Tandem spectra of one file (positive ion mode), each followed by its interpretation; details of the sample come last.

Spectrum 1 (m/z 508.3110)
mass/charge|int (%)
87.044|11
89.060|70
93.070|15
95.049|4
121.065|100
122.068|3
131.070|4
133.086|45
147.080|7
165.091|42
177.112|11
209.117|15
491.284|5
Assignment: Likely OCCOCCOCCOCCOCCOCCOCCOCCOCCOc1ccccc1 (C24H42O10, [M+NH4]+). Elutes at 246 s.
Peak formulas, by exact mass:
491.284 C24H43O10+ (loss of NH3)
209.117 C12H17O3+ from *CCOCCOCCOc1ccccc1
177.112 C8H17O4+ from *CCOCCOCCOCCO
165.091 C10H13O2+ from *CCOCCOc1ccccc1
147.080 C10H11O+
133.086 C6H13O3+ from *CCOCCOCCO
121.065 C8H9O+ from *CCOc1ccccc1
95.049 C6H7O+ from *Oc1ccccc1
93.070 C7H9+
89.060 C4H9O2+ from *CCOCCO
87.044 C4H7O2+
Structure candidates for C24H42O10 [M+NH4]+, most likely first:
OCCOCCOCCOCCOCCOCCOCCOCCOCCOc1ccccc1: 76%
other: 24%

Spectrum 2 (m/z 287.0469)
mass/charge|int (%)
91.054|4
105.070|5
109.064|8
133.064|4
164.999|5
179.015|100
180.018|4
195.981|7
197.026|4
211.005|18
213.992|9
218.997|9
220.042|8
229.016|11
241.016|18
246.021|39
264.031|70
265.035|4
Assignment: Reads as iron adduct ion (FeC13H15N2O2+). Elutes at 248 s.

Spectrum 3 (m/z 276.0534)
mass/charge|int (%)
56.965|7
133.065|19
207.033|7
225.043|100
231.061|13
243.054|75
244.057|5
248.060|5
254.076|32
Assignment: Likely siloxane background ion. Elutes at 248 s.

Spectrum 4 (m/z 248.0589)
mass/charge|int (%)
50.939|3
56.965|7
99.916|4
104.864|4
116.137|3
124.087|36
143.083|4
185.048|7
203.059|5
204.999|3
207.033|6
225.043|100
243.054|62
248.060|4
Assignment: Likely siloxane background ion. Elutes at 249 s.

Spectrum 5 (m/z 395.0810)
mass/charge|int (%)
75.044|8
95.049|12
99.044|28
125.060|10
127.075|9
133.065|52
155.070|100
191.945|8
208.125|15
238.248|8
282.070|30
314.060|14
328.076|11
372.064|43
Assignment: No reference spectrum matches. No confident formula. Low-mass fragments fit 155.070 C8H11O3+, 127.075 C7H11O2+, 125.060 C7H9O2+, 99.044 C5H7O2+, 95.049 C6H7O+, 75.044 C3H7O2+. Elutes at 249 s.

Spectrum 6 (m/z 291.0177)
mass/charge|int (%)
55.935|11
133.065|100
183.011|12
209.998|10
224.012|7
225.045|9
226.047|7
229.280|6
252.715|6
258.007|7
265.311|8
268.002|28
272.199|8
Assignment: Reads as iron adduct ion (FeC13H12N2ONa+). Elutes at 249 s.

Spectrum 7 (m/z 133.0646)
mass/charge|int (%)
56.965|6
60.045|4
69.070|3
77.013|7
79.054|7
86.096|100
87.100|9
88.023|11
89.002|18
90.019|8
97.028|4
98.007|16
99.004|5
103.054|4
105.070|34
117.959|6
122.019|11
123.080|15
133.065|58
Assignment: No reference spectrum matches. No confident formula. Losses from the precursor: CO to 105.070. Low-mass fragments fit 105.070 C8H9+, 86.096 C5H12N+, 79.054 C6H7+. Commonly read as 86.096 (leucine or isoleucine immonium), though other structures fit. Elutes at 249 s.

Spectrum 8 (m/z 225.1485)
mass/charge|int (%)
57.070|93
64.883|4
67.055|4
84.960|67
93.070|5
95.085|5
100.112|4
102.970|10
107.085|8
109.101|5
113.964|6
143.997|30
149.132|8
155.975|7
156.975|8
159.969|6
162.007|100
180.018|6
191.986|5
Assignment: Ion formula probably C13H21O3+. This spectrum alone may not be enough to confirm it. Much of the strong signal is not assigned to this ion. Elutes at 250 s.

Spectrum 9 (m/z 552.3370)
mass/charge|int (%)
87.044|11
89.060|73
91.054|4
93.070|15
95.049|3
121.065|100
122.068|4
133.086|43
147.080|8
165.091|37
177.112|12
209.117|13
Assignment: Likely OCCOCCOCCOCCOCCOCCOCCOCCOCCOCCOc1ccccc1 (C26H46O11, [M+NH4]+). Elutes at 251 s.
Peak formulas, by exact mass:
209.117 C12H17O3+ from *CCOCCOCCOc1ccccc1
177.112 C8H17O4+ from *CCOCCOCCOCCO
165.091 C10H13O2+ from *CCOCCOc1ccccc1
147.080 C10H11O+
133.086 C6H13O3+ from *CCOCCOCCO
121.065 C8H9O+ from *CCOc1ccccc1
93.070 C7H9+
89.060 C4H9O2+ from *CCOCCO
87.044 C4H7O2+
Structure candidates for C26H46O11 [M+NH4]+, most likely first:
OCCOCCOCCOCCOCCOCCOCCOCCOCCOCCOc1ccccc1: 74%
other: 26%

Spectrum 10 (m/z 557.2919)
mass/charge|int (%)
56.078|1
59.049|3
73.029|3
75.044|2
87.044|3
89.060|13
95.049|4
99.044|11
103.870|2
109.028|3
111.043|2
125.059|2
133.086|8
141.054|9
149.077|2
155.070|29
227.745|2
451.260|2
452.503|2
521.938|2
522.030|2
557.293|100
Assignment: Tentatively OCCOCCOCCOCCOCCOCCOCCOCCOCCOCCOc1ccccc1 (C26H46O11, [M+Na]+). Likely class: Phenol ethers. Another ion of the same compound would help confirm this. Elutes at 251 s.
Peak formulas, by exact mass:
557.293 C26H46NaO11+ precursor
155.070 C8H11O3+
141.054 C7H9O3+
133.086 C6H13O3+
125.059 C7H9O2+
111.043 C6H7O2+
109.028 C6H5O2+
99.044 C5H7O2+
95.049 C6H7O+
89.060 C4H9O2+
87.044 C4H7O2+
75.044 C3H7O2+
73.029 C3H5O2+
59.049 C3H7O+

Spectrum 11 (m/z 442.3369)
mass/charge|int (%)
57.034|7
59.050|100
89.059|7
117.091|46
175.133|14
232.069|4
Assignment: Likely PPG (7), CC(O)COC(C)COC(C)COC(C)COC(C)COC(C)COC(C)CO (C21H44O8, [M+NH4]+). Likely class: Organooxygen compounds. Elutes at 251 s.
Peak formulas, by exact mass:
175.133 C9H19O3+
117.091 C6H13O2+
89.059 C4H9O2+ from *COC(C)CO
59.050 C3H7O+
57.034 C3H5O+
Structure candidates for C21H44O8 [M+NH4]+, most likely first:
PPG (7), CC(O)COC(C)COC(C)COC(C)COC(C)COC(C)COC(C)CO: 85%
CC(O)COCC(C)OCC(C)OCC(C)OCC(C)OCC(C)OCC(C)O: 3%
other: 12%

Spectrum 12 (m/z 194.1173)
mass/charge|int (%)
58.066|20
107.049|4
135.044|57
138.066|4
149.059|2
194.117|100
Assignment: Tentatively (4-carboxyphenyl)methyl-trimethylazanium, C[N+](C)(C)Cc1ccc(C(=O)O)cc1 (C11H16NO2, [M]+). Elutes at 252 s.
Peak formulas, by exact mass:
194.117 C11H16NO2+ precursor
135.044 C8H7O2+ (loss of C3H9N)
107.049 C7H7O+ (loss of C4H9NO)
58.066 C3H8N+
Structure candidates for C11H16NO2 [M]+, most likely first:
(4-carboxyphenyl)methyl-trimethylazanium, C[N+](C)(C)Cc1ccc(C(=O)O)cc1: 57%
(3-carboxyphenyl)methyl-trimethylazanium, C[N+](C)(C)Cc1cccc(C(=O)O)c1: 6%
other: 37%

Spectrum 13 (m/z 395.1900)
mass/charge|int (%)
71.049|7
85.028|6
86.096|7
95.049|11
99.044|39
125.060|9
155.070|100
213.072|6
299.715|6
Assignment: C17H31O10+; most likely C17H30O10 as [M+H]+. No structure assigned. This scan alone may not settle the call. Elutes at 252 s.
Peak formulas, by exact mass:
155.070 C8H11O3+
125.060 C7H9O2+
99.044 C5H7O2+
95.049 C6H7O+
85.028 C4H5O2+
71.049 C4H7O+

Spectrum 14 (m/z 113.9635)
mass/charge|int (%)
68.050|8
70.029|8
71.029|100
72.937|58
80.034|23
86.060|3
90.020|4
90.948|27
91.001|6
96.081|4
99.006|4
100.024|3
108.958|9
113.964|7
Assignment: Reads as iron adduct ion (FeC2H4NO+). This scan alone may not settle the call. Elutes at 253 s.

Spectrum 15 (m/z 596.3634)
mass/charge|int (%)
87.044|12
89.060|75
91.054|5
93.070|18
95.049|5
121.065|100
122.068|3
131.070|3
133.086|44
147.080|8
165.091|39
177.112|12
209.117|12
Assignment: Likely OCCOCCOCCOCCOCCOCCOCCOCCOCCOCCOCCOc1ccccc1 (C28H50O12, [M+NH4]+). Likely class: Phenol ethers. Elutes at 254 s.
Peak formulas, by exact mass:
209.117 C12H17O3+ from *CCOCCOCCOc1ccccc1
177.112 C8H17O4+ from *CCOCCOCCOCCO
165.091 C10H13O2+ from *CCOCCOc1ccccc1
147.080 C10H11O+
133.086 C6H13O3+ from *CCOCCOCCO
121.065 C8H9O+ from *CCOc1ccccc1
95.049 C6H7O+ from *Oc1ccccc1
93.070 C7H9+
91.054 C7H7+
89.060 C4H9O2+ from *CCOCCO
87.044 C4H7O2+
Structure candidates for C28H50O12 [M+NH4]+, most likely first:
OCCOCCOCCOCCOCCOCCOCCOCCOCCOCCOCCOc1ccccc1: 77%
other: 23%

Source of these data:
Sample origin: Homo sapiens
MS platform: Q Exactive
Preparation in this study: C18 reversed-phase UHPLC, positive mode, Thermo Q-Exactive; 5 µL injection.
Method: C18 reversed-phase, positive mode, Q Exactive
Time: 16:00
Data set: SEED - - part 1 Jan 2018
Repository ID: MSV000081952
